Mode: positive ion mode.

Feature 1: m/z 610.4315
151.075 47 C9H11O2+
299.062 5
371.101 13
417.373 80 C28H49O2+
482.377 8
513.401 5
554.260 19
557.381 19 C34H53O6+ (2 H2O + NH3 lost)
589.324 86
610.429 100 precursor
ID: Ion C34H60NO8+, likely [M+NH4]+ of C34H56O8; structure open. Eluted at 181 s.
Structure candidates for C34H56O8 [M+NH4]+, most likely first: Cc1c(OC2OC(C(=O)O)C(O)C(O)C2O)cc2c(c1C)OC(C)(CCCC(C)CCCC(C)CCCC(C)C)CC2 (in silico): 18%; other: 82%

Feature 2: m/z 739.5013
219.173 3 C15H23O+
299.260 2 C18H35O3+
317.272 2
531.277 7 C26H43O11+
561.488 4 C36H65O4+
579.495 7 C36H67O5+
610.435 3
618.378 21
618.475 11
739.499 100 precursor
ID: Best ion formula, uncertain: C41H71O11+. A better scan would help confirm this. Eluted at 181 s.
Structure candidates for C41H70O11 [M+H]+, most likely first: Cc1c(C)c2c(c(C)c1OC1OC(COC3OC(C)C(O)C(O)C3O)C(O)C(O)C1O)CCC(C)(CCCC(C)CCCC(C)CCCC(C)C)O2: 30%; other: 70%

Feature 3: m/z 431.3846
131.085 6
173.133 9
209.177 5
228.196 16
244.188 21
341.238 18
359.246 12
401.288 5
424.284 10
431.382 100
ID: Low-mass fragments fit 173.133 C13H17+. Eluted at 185 s.

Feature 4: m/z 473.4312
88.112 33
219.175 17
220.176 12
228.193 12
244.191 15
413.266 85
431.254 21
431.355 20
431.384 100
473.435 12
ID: Neutral losses: C3H6 to 431.384. Low-mass fragments fit 88.112 C5H14N+. Eluted at 186 s.

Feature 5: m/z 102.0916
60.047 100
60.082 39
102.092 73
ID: Best ion formula, uncertain: C5H12NO+. Eluted at 187 s.

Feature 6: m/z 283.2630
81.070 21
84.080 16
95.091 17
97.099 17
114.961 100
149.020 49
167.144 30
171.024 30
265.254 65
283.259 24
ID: Neutral losses: H2O to 265.254. Low-mass fragments fit 167.144 C11H19O+, 81.070 C6H9+. Eluted at 188 s.

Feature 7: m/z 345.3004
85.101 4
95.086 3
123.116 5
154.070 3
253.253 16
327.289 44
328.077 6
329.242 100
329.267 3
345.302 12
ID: The ion is C20H41O4+. Some main peaks are unassigned, so the spectrum may be mixed. Eluted at 188 s.

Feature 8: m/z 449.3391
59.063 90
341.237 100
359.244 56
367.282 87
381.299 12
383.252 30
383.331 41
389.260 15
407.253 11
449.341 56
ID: Best ion formula, uncertain: C26H45N2O4+. This ion alone may not settle the call. Some main peaks are unassigned, so the spectrum may be mixed. Eluted at 189 s.

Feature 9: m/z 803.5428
301.145 2
413.265 100 C24H38NaO4+
431.389 12
607.427 2
624.452 8
635.461 25 C39H64NaO5+
803.541 35 precursor
ID: Best ion formula, uncertain: C48H76NaO8+. Eluted at 189 s.

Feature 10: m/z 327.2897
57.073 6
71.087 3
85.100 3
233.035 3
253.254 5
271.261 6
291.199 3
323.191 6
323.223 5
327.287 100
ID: No annotation. Eluted at 190 s.

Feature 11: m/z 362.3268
57.072 5
71.087 4
85.102 3
95.086 3
253.251 24 C17H33O+
271.261 5
327.289 100 C20H39O3+ (H2O + NH3 lost)
345.299 53 C20H41O4+ (NH3 lost)
351.307 32
362.325 6 precursor
ID: Probably MG 17:0, C20H40O4, as [M+NH4]+. Eluted at 190 s.

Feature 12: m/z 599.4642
203.142 3
219.174 96 C15H23O+
220.177 23
221.180 8
580.368 3
582.379 3
597.399 17
597.442 4
599.463 100 precursor
ID: Ion C36H64NaO5+, likely [M+Na]+ of C36H64O5; structure open. This ion alone may not settle the call. Eluted at 191 s.

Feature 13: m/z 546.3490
341.303 7
345.276 5
413.265 10
439.228 6
439.320 17 C22H48O6P+
451.276 5
451.374 100 C26H52NaO4+ (H2NO3P lost)
487.280 27 C23H45NaO7P+ (C3H9N lost)
529.440 13
546.353 95 precursor
ID: Ion C26H54NNaO7P+, likely [M+Na]+ of C26H54NO7P; structure open. Eluted at 193 s.

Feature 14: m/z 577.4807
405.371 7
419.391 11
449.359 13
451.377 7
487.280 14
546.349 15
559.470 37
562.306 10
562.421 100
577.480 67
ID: Best ion formula, uncertain: C36H65O5+. This spectrum alone may not be enough to confirm it. Some main peaks are unassigned, so the spectrum may be mixed. Eluted at 193 s.

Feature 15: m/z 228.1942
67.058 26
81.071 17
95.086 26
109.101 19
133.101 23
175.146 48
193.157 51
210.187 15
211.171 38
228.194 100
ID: Ion C13H26NO2+, likely [M+H]+ of C13H25NO2; structure open. Eluted at 198 s.

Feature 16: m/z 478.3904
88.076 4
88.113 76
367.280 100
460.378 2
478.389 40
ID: Best ion formula, uncertain: C29H52NO4+. A better scan would help confirm this. Eluted at 199 s.

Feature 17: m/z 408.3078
71.086 3
113.132 3
149.023 100 C8H5O3+
167.033 15 C8H7O4+
221.174 3
236.162 3
250.177 9
279.158 8 C16H23O4+
391.283 38 C24H39O4+ (NH3 lost)
408.309 4 precursor
ID: Ion C24H42NO4+, likely [M+NH4]+ of C24H38O4; structure open. Eluted at 201 s.
Structure candidates for C24H38O4 [M+NH4]+, most likely first: Bis(2-ethylhexyl) terephthalate, CCCCC(CC)COC(=O)c1ccc(C(=O)OCC(CC)CCCC)cc1: 30%; bis(2-ethylhexyl) benzene-1,3-dicarboxylate, CCCCC(CC)COC(=O)c1cccc(C(=O)OCC(CC)CCCC)c1: 9%; dioctyl benzene-1,4-dicarboxylate, CCCCCCCCOC(=O)c1ccc(C(=O)OCCCCCCCC)cc1: 6%; bis(6-methylheptyl) benzene-1,3-dicarboxylate, CC(C)CCCCCOC(=O)c1cccc(C(=O)OCCCCCC(C)C)c1: 4%; dioctyl benzene-1,3-dicarboxylate, CCCCCCCCOC(=O)c1cccc(C(=O)OCCCCCCCC)c1: 4%; other: 47%

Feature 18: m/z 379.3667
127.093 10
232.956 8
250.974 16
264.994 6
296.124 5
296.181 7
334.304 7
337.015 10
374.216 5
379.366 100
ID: Best ion formula, uncertain: C24H47N2O+. A better scan would help confirm this. Eluted at 203 s.

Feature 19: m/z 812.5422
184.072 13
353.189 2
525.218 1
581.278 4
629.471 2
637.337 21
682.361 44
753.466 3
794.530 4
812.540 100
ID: Best ion formula, uncertain: C44H79NO10P+. Eluted at 205 s.

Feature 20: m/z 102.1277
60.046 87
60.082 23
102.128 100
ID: Best ion formula, uncertain: C6H16N+. Eluted at 206 s.

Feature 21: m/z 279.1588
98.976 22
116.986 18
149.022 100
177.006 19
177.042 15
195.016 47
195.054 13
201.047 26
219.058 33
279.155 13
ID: Best ion formula, uncertain: C16H23O4+. Possibly formed in the source. Some main peaks are unassigned, so the spectrum may be mixed. Eluted at 208 s.

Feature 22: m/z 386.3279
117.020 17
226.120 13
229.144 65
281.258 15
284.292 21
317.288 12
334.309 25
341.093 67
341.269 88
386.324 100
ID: Best ion formula, uncertain: C22H44NO4+. A better scan would help confirm this. Eluted at 209 s.

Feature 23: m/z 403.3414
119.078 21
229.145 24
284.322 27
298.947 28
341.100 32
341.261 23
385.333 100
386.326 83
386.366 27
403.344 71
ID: The ion is C23H47O5+. A better scan would help confirm this. Some main peaks are unassigned, so the spectrum may be mixed. Eluted at 209 s.

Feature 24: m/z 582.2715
223.053 10 C11H12O3P+
279.115 8 C15H20O3P+
453.118 8
509.183 36 C25H35O7P2+ (C4H11N lost)
532.277 15
559.467 10
565.245 100 C29H43O7P2+ (NH3 lost)
577.335 10
577.476 16
582.267 11
ID: Best ion formula, uncertain: C29H46NO7P2+. Eluted at 210 s.

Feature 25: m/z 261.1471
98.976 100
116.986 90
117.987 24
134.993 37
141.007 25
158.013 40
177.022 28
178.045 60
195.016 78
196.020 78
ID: Best ion formula, uncertain: C16H21O3+. A better scan would help confirm this. Some main peaks are unassigned, so the spectrum may be mixed. Eluted at 211 s.

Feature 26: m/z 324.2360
69.071 5
112.075 19 C6H10NO+
115.074 3
123.116 7 C9H15+
146.063 22 C6H12NOS+
186.095 2 C9H16NOS+
279.093 3
289.197 2 C19H29S+ (H2O + NH3 lost)
307.213 3
324.235 100 precursor
ID: Best ion formula, uncertain: C19H34NOS+. Eluted at 214 s.

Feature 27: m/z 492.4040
102.128 100 C6H16N+
251.044 7
307.108 10
363.172 22
419.234 18
429.238 27
429.380 6
475.296 28
475.320 5
492.401 37 precursor
ID: Best ion formula, uncertain: C30H54NO4+. A better scan would help confirm this. Eluted at 215 s.

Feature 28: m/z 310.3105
57.072 2
69.072 3
83.086 3 C6H11+
125.097 2 C8H13O+
135.116 4 C10H15+
149.133 3 C11H17+
275.273 11 C20H35+ (H2O + NH3 lost)
293.174 3
293.284 13 C20H37O+ (NH3 lost)
310.310 100 precursor
ID: Tentatively the lipid FA 20:1 amide (C20H39NO, [M+H]+). Eluted at 216 s.

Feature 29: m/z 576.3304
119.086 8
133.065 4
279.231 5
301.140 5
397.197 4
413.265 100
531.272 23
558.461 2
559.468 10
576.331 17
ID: Neutral losses: C2H7N to 531.272. Low-mass fragments fit 119.086 C9H11+. Formula candidates: C28H51NO9P+ (76% of fragment height). Eluted at 217 s.

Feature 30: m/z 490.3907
100.112 34 C6H14N+
149.023 48 C8H5O3+
167.033 9 C8H7O4+
279.158 11 C16H23O4+
371.246 9
391.283 83 C24H39O4+ (C6H13N lost)
419.371 13
436.342 100 C26H46NO4+ (C4H6 lost)
436.399 7
490.389 71 precursor
ID: Best ion formula, uncertain: C30H52NO4+. Eluted at 220 s.

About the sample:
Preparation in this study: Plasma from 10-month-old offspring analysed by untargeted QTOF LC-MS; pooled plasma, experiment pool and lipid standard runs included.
Study design: Mouse dams were fed control, Mediterranean or Western high-fat diets, with or without bisphenol A, before and during pregnancy and lactation. Offspring were weaned onto control diet and their plasma was profiled by untargeted LC-MS at 10 months. The study asks whether prenatal diet affects metabolic programming.
Run type: pooled QC
Title: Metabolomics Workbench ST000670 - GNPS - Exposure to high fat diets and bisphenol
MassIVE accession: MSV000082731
